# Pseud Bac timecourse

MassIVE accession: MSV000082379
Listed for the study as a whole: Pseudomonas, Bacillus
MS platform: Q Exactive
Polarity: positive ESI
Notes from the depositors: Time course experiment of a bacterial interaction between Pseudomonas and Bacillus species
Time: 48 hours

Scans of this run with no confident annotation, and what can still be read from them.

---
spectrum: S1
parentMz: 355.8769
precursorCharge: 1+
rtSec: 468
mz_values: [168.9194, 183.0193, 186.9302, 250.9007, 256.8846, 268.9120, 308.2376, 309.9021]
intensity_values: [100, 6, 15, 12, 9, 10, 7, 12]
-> Reads as inorganic or metal-containing ion. Confidence 0.80.

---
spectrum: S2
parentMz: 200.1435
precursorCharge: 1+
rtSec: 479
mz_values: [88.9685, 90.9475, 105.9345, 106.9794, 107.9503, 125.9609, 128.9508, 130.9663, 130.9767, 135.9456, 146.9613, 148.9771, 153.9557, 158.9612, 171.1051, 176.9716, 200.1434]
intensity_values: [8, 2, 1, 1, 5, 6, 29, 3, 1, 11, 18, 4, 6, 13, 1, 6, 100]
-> Reads as inorganic or metal-containing ion. Confidence 0.80.

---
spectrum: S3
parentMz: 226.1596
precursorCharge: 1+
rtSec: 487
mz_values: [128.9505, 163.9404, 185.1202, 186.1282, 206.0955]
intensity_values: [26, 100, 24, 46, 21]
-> Tentative composition C16H20N+. Much of the strong signal is not assigned to this ion.

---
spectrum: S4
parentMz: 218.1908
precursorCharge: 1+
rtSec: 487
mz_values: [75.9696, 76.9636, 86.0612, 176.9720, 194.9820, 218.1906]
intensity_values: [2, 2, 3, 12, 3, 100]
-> Tentative composition C15H24N+.

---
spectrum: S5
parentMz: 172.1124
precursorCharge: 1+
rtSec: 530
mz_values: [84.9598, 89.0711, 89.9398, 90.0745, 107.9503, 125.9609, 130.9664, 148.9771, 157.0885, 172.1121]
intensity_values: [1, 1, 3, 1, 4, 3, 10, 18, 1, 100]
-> Reads as inorganic or metal-containing ion. Confidence 0.80.
